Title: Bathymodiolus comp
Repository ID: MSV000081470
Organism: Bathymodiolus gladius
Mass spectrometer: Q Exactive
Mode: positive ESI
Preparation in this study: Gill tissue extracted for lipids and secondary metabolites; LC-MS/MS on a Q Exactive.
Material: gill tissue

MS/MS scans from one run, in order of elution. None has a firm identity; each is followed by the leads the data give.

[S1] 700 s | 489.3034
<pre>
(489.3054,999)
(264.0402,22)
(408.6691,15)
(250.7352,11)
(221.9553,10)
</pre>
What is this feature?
Ion formula C23H46NaO9+; adduct and structure open. This ion alone may not settle the call.

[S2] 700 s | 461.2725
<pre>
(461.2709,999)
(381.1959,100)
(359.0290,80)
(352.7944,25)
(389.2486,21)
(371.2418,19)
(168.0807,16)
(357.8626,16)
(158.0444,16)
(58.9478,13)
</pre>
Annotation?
Ion formula probably C21H42NaO9+. The call may need more than this one scan.

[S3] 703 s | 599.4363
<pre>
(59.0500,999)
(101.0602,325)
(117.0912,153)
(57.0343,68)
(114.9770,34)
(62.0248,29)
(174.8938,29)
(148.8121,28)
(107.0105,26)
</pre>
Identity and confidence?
Peaks explained: 117.0912 C6H13O2+, 101.0602 C5H9O2+, 59.0500 C3H7O+, 57.0343 C3H5O+. Tentatively CC(O)COC(C)COC(C)COC(C)COC(C)COCC(C)OCC(C)OCC(C)OCC(C)OCC(C)O or a related isomer (C30H62O11, [M+H]+). Likely class: Organooxygen compounds.
Possible structures for C30H62O11 [M+H]+ (probability): PPG (10), CC(O)COC(C)COC(C)COC(C)COC(C)COC(C)COC(C)COC(C)COC(C)COC(C)CO (30%); CC(O)COC(C)COC(C)COC(C)COC(C)COCC(C)OCC(C)OCC(C)OCC(C)OCC(C)O (13%); other (57%)

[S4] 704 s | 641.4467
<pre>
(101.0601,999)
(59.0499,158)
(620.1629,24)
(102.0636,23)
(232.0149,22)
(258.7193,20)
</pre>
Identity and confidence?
Peaks explained: 101.0601 C5H9O2+, 59.0499 C3H7O+. Ion formula probably C32H65O12+.
Possible structures for C32H64O12 [M+H]+ (probability): CCCCCCCCCOCCOCCOCCOCCOCCOCCOCCOCCOCCOCCOCC1CO1 (27%); other (73%)

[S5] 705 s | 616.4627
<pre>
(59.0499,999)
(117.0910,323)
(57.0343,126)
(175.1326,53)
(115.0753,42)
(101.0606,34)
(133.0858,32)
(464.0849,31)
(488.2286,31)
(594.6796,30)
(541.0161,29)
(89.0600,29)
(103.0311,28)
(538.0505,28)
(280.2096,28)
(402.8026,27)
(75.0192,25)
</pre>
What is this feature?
Fragment formulas: 175.1326 C9H19O3+, 117.0910 C6H13O2+, 115.0753 C6H11O2+, 59.0499 C3H7O+, 57.0343 C3H5O+. Tentatively PPG (10), CC(O)COC(C)COC(C)COC(C)COC(C)COC(C)COC(C)COC(C)COC(C)COC(C)CO (C30H62O11, [M+NH4]+). Likely class: Organooxygen compounds.
Possible structures for C30H62O11 [M+NH4]+ (probability): PPG (10), CC(O)COC(C)COC(C)COC(C)COC(C)COC(C)COC(C)COC(C)COC(C)COC(C)CO (57%); CC(O)COC(C)COC(C)COC(C)COC(C)COCC(C)OCC(C)OCC(C)OCC(C)OCC(C)O (6%); other (37%)

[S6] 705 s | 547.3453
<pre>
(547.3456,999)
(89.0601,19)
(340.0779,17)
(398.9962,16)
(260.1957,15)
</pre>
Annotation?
Ion formula C26H52NaO10+; adduct and structure open. This ion alone may not settle the call.

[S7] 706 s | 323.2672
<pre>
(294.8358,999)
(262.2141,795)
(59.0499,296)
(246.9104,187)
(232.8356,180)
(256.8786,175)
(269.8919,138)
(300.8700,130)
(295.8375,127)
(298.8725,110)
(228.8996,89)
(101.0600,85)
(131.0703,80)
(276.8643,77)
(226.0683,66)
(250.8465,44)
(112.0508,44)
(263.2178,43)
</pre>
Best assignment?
Ion formula C17H36N2NaO2+; adduct and structure open. This ion alone may not settle the call. Much of the strong signal is not assigned to this ion.

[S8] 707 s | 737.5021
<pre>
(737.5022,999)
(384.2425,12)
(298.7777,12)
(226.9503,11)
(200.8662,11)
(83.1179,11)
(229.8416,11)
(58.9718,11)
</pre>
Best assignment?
Ion formula C36H74NaO13+; adduct and structure open. This ion alone may not settle the call.
